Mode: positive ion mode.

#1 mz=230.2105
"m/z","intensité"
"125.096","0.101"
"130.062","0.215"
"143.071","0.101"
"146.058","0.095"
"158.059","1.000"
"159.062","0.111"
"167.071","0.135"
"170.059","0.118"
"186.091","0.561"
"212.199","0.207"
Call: Neutral losses: H2O to 212.199. tR 3.6 min.

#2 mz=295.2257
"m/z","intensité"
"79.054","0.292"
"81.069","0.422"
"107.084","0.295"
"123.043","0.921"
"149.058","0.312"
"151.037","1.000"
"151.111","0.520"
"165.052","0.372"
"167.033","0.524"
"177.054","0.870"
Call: Ion formula C18H31O3+; adduct and structure open. tR 3.8 min.

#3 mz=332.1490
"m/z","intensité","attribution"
"77.038","0.093","C6H5+"
"79.054","0.196","C6H7+"
"105.044","0.148",""
"109.062","0.103",""
"120.043","1.000","C7H6NO+"
"139.074","0.088","C8H11O2+"
"158.059","0.381","C10H8NO+"
"170.060","0.132",""
"172.075","0.106","C11H10NO+"
"188.069","0.241","C11H10NO2+"
Call: Best ion formula, uncertain: C18H22NO5+. tR 3.8 min.

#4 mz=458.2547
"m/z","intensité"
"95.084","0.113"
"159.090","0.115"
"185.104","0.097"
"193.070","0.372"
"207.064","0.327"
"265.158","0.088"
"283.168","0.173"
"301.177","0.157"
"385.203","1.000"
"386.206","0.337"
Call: By mass alone: 159.090 C10H11N2+. tR 3.9 min.

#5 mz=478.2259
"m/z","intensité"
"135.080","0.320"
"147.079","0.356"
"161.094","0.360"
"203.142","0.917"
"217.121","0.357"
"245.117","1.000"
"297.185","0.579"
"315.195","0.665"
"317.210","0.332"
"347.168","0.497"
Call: By mass alone: 135.080 C9H11O+. tR 4.1 min.

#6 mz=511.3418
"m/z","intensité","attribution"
"145.099","0.098","C11H13+"
"189.090","0.125","C12H13O2+"
"189.163","0.169","C14H21+"
"201.163","0.182",""
"213.126","0.093","C15H17O+"
"231.137","1.000","C15H19O2+"
"232.140","0.165",""
"245.153","0.634",""
"246.156","0.104",""
"433.310","0.145",""
Call: Best ion formula, uncertain: C32H47O5+. Another ion of the same compound would help confirm this. tR 4.1 min.

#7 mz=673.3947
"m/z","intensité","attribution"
"189.163","0.154","C14H21+"
"201.163","0.266",""
"231.137","1.000","C15H19O2+"
"232.141","0.201",""
"245.152","0.866","C16H21O2+"
"246.156","0.138",""
"433.310","0.468","C23H45O7+"
"434.312","0.185",""
"451.321","0.244","C23H47O8+"
"452.322","0.087",""
Call: Best ion formula, uncertain: C38H57O10+. tR 4.1 min.

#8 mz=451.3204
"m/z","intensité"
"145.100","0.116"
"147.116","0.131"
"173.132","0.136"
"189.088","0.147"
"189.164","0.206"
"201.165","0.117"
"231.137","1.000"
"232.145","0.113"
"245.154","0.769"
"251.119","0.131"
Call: Best ion formula, uncertain: C30H43O3+. tR 4.1 min.

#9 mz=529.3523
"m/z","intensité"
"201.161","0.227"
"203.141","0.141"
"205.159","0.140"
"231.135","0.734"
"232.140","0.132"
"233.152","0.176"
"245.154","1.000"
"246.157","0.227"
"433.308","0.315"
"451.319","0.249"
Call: C32H49O6+; most likely C32H48O6 as [M+H]+. No structure assigned. tR 4.1 min.

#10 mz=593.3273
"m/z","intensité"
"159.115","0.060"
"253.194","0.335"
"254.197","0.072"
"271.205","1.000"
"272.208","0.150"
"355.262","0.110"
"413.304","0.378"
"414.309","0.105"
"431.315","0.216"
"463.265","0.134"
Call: By mass alone: 159.115 C12H15+. tR 4.2 min.

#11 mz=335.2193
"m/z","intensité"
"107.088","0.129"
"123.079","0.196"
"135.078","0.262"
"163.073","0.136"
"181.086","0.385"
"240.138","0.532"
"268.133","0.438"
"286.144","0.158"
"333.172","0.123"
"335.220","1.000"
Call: Unassigned. tR 4.2 min.

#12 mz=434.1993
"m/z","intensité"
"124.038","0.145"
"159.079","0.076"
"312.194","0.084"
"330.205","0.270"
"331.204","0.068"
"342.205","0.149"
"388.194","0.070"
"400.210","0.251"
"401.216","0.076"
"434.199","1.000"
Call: Neutral losses: H2S to 400.210. Candidate ion formulas, none certain: C23H32NO5S+ 0.79. If right, neutral C23H31NO5S, [M+H]+. Assuming C23H32NO5S+: fragments: 400.210 C23H30NO5+, 331.204 C21H31OS+, 312.194 C20H26NO2+, 159.079 C11H11O+, 124.038 C6H6NO2+. tR 4.3 min.

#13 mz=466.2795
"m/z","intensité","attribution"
"132.043","0.245","C8H6NO+"
"134.059","0.490","C8H8NO+"
"139.110","0.119","C9H15O+"
"146.058","0.095","C9H8NO+"
"162.054","1.000","C9H8NO2+"
"163.058","0.089",""
"180.066","0.572",""
"193.082","0.085",""
"237.112","0.098",""
"376.152","0.083",""
Call: Best ion formula, uncertain: C25H40NO7+. tR 4.5 min.

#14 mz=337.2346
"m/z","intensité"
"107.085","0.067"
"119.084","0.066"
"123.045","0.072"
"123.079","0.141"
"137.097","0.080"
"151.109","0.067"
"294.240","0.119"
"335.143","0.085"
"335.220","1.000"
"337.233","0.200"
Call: By mass alone: 119.084 C9H11+, 107.085 C8H11+. tR 4.6 min.

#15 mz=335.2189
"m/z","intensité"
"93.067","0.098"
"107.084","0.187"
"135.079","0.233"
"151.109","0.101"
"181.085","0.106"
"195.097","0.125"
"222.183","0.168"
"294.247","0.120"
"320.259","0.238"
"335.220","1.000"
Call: By mass alone: 135.079 C9H11O+, 107.084 C8H11+. tR 4.6 min.

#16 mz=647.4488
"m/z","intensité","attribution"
"195.096","0.012",""
"331.185","0.017",""
"332.192","0.014",""
"333.203","0.271","C20H29O4+"
"334.206","0.060",""
"335.219","1.000","C20H31O4+"
"336.223","0.191",""
"337.230","0.031",""
"351.200","0.016",""
"353.216","0.025",""
Call: Best ion formula, uncertain: C36H64NaO8+. tR 4.7 min.

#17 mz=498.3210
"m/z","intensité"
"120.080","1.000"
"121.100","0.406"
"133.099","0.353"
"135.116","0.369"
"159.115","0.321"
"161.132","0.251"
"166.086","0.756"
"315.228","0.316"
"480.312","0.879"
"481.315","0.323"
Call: By mass alone: 161.132 C12H17+, 159.115 C12H15+, 135.116 C10H15+, 133.099 C10H13+, 121.100 C9H13+, 120.080 C8H10N+. tR 4.7 min.

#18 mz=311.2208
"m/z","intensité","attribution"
"107.085","0.053","C8H11+"
"109.062","0.044",""
"109.100","0.043","C8H13+"
"123.080","0.053",""
"161.058","0.122","C10H9O2+"
"197.094","0.049",""
"215.106","0.080",""
"243.102","0.129",""
"293.210","1.000","C18H29O3+ (H2O lost)"
"294.214","0.147",""
Call: C18H31O4+; most likely C18H30O4 as [M+H]+. No structure assigned. tR 4.9 min.

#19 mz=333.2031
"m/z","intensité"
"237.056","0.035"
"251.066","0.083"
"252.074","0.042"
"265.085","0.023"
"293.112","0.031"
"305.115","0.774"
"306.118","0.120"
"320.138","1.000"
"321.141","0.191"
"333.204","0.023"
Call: Ion formula C18H30NaO4+; adduct and structure open. Another ion of the same compound would help confirm this. Some main peaks are unassigned, so the spectrum may be mixed. tR 4.9 min.

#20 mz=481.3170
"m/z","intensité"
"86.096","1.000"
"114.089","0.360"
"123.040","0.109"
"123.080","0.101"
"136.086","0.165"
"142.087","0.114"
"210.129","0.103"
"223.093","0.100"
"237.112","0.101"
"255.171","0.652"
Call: By mass alone: 86.096 C5H12N+. tR 4.9 min.

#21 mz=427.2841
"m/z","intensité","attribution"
"113.057","0.214",""
"131.084","0.497","C10H11+"
"161.093","0.299",""
"173.095","0.287","C12H13O+"
"267.173","0.934","C19H23O+"
"268.178","0.197",""
"273.184","0.263","C18H25O2+"
"297.218","0.330","C21H29O+"
"409.273","0.461",""
"427.283","1.000","precursor"
Call: C27H39O4+; most likely C27H38O4 as [M+H]+. No structure assigned. Class: Steroids and steroid derivatives. tR 5.1 min.

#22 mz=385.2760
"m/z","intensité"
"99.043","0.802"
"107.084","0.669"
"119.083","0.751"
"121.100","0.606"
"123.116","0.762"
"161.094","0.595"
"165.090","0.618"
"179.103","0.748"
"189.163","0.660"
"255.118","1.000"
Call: By mass alone: 123.116 C9H15+, 121.100 C9H13+, 107.084 C8H11+. tR 5.6 min.

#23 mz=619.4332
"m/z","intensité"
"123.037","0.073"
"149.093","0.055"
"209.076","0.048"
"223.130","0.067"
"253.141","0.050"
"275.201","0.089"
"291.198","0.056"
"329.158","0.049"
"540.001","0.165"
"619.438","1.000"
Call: No annotation. tR 5.8 min.

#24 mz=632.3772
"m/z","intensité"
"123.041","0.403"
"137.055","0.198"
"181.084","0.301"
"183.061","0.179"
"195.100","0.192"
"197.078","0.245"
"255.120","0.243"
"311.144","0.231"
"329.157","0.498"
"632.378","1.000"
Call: Unknown. tR 6.2 min.

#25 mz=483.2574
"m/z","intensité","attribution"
"123.041","1.000",""
"181.084","0.590","C10H13O3+"
"193.083","0.430","C11H13O3+"
"195.098","0.634","C9H16NaO3+"
"209.078","0.520","C11H13O4+"
"223.094","0.657","C12H15O4+"
"235.131","0.417","C14H19O3+"
"237.111","0.430","C13H17O4+"
"481.246","0.433",""
"483.262","0.481",""
Call: Best ion formula, uncertain: C23H40NaO9+. A better scan would help confirm this. tR 8.7 min.

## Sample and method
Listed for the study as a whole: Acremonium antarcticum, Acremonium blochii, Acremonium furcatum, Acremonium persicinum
Mass spectrometer: impact HD
Preparation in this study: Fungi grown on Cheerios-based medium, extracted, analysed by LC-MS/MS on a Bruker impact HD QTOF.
Study design: Fungal isolates from a culture collection were grown on a Cheerios-based medium and profiled by LC-MS/MS for molecular networking. The runs include many fungal isolates, medium-only Cheerios controls, blanks and pooled QC.
Method: LC-MS/MS, Bruker impact HD
Medium: Cheerios-based medium
Project: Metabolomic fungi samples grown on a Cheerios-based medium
